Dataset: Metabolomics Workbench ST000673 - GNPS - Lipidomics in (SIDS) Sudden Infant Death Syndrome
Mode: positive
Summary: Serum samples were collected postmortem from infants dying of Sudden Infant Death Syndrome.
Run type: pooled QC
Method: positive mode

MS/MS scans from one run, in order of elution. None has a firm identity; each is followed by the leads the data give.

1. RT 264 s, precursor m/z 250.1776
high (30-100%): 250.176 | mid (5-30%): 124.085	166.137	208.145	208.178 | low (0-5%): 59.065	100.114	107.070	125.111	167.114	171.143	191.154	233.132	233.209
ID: Tentative composition C13H25NNaO2+. This ion alone may not settle the call.

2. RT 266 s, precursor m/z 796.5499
high (30-100%): 796.543 [C44H79NO9P+ precursor] | mid (5-30%): 613.477 [C32H70O8P+ (loss of C12H9NO)]	737.470	778.537 [C44H77NO8P+ (loss of H2O)] | low (0-5%): 184.072 [C9H12O4+•]
ID: Tentative composition C44H79NO9P+. Confidence 0.58.

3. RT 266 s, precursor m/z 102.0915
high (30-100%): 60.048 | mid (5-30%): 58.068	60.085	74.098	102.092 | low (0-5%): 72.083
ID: Tentative composition C5H12NO+. Much of the strong signal is not assigned to this ion.

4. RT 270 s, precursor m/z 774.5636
high (30-100%): 756.552 [C42H79NO8P+ (loss of H2O)]	774.562 [C42H81NO9P+ precursor] | mid (5-30%): 184.073 [C5H15NO4P+]
ID: Likely the lipid PC 34:2;O (C42H80NO9P, [M+H]+). Confidence 0.75.

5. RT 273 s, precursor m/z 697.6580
high (30-100%): 360.322 [C22H43NNaO+] | mid (5-30%): 638.448	697.654 [C44H86N2NaO2+ precursor] | low (0-5%): 184.066	512.432	513.452	514.426	514.451	582.556 [C38H73NNaO+ (loss of C6H13NO)]	638.144	695.301
ID: Tentative composition C44H86N2NaO2+. Confidence 0.89.

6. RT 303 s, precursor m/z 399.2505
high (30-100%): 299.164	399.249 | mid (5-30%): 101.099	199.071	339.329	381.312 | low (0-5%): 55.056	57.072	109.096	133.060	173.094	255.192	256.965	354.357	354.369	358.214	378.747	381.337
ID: Ion formula C18H40O7P+; adduct and structure open.

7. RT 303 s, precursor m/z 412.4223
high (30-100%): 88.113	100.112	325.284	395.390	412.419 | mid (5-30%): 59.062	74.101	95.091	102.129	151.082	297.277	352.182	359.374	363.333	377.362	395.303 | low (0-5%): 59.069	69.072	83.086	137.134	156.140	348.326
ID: Low-mass fragments fit 100.112 C6H14N+, 88.113 C5H14N+. Formula: undetermined. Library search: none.

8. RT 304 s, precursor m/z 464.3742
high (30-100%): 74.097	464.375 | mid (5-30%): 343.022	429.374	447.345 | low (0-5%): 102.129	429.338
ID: Tentative composition C28H50NO4+. This scan alone may not settle the call.

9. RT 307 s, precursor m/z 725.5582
high (30-100%): 184.072 [C5H15NO4P+]	725.555 [C41H78N2O6P+ precursor] | low (0-5%): 86.097	124.999	335.126	707.556	723.239
ID: Likely the lipid SM 36:4;O2 (C41H77N2O6P, [M+H]+). Confidence 0.88.

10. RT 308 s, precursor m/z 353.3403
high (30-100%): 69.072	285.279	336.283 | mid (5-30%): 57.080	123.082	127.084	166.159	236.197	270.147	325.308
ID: Mass differences fit C2H4 to 325.308, C5H8 to 285.279. Formula: undetermined. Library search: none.

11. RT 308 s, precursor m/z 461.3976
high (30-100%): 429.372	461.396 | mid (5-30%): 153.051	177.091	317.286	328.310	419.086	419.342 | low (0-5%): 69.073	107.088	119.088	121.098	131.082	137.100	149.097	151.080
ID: Ion formula C30H53O3+; adduct and structure open. This scan alone may not settle the call.

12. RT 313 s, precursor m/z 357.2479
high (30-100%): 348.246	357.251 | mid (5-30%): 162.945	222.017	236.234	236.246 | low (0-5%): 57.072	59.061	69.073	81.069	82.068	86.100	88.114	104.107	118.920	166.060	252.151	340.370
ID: Low-mass fragments fit 104.107 C5H14NO+, 59.061 C2H7N2+. Formula: undetermined. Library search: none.

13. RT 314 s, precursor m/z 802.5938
high (30-100%): 784.585 [C44H83NO8P+ (loss of H2O)]	802.593 [C44H85NO9P+ precursor] | mid (5-30%): 184.072 [C5H15NO4P+]
ID: Likely the lipid PC 36:2;O (C44H84NO9P, [M+H]+). This scan alone may not settle the call. Confidence 0.74.

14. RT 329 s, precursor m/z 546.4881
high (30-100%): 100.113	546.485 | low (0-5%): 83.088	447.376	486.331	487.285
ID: Low-mass fragments fit 100.113 C6H14N+. Tentative formulas, best first: C35H64NO3+ (score 0.59, explains 52%). Top candidate: [M+H]+ of C35H63NO3. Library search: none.

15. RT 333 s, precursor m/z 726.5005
high (30-100%): 726.506 [C38H74NNaO8P+ precursor] | mid (5-30%): 543.439	667.436 | low (0-5%): 146.983	184.071	335.245	439.229	521.452 [C31H62NaO4+]	541.498	542.475 [C32H64NO5+ (loss of C6H10NaO3P)]	543.492 [C33H68O3P+ (loss of C5H6NNaO5)]	724.191
ID: Ion formula C38H74NNaO8P+; adduct and structure open. Class: Glycerophospholipids. Confidence 0.98.

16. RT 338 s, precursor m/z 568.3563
high (30-100%): 439.203 [C26H32O4P+ (loss of C8H19N)]	495.266 [C30H40O4P+ (loss of C4H11N)]	551.327 [C34H48O4P+ (loss of NH3)] | mid (5-30%): 327.078 [C18H16O4P+]	383.139 [C22H24O4P+ (loss of C12H27N)]	568.355 [C34H51NO4P+ precursor]
ID: Likely formula C34H47O4P ([M+NH4]+, ion C34H51NO4P+). Confidence 0.90.
Chance of each structure for C34H47O4P [M+NH4]+: 22% bis(2,4-ditert-butylphenyl) phenyl phosphate, CC(C)(C)c1ccc(OP(=O)(Oc2ccccc2)Oc2ccc(C(C)(C)C)cc2C(C)(C)C)c(C(C)(C)C)c1; 12% CC(C)(C)c1ccc(OP(=O)(Oc2ccc(C(C)(C)C)cc2)Oc2ccc(C(C)(C)C)cc2C(C)(C)C)cc1 (in silico); 66% not listed

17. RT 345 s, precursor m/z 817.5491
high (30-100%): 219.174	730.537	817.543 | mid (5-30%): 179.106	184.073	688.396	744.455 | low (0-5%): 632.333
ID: Tentative composition C48H73N4O7+. This scan alone may not settle the call.

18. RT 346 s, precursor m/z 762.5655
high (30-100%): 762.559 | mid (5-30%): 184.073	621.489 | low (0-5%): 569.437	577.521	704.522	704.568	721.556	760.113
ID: Tentative composition C41H81NO9P+.

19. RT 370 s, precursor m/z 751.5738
high (30-100%): 751.570 [C41H81N2NaO6P+ precursor] | mid (5-30%): 568.505 [C36H67NNaO2+ (loss of C5H14NO4P)]	692.497 [C38H72NNaO6P+ (loss of C3H9N)]
ID: [M+Na]+ of SM 36:2;O2, C41H81N2O6P. Confidence 0.90.

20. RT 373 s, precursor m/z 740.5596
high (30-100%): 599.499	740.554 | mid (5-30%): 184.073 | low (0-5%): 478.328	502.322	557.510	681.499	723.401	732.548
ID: Tentative composition C42H79NO7P+. This scan alone may not settle the call.

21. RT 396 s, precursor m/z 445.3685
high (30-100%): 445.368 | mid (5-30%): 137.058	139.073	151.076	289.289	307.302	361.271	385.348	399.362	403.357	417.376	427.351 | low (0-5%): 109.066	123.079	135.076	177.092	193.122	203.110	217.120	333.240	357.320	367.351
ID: Ion formula C29H49O3+; adduct and structure open. This scan alone may not settle the call.

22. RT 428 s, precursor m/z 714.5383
high (30-100%): 337.274 [C21H37O3+]	714.542 [C40H77NO7P+ precursor] | mid (5-30%): 378.276 [C19H41NO4P+]	573.521 [C38H69O3+ (loss of C2H8NO4P)] | low (0-5%): 263.236	264.260	293.283 [C20H37O+]	339.286	367.337 [C27H43+]	369.356	460.279	599.510	654.499	696.525	696.552	697.482	712.302
ID: Tentative composition C40H77NO7P+.
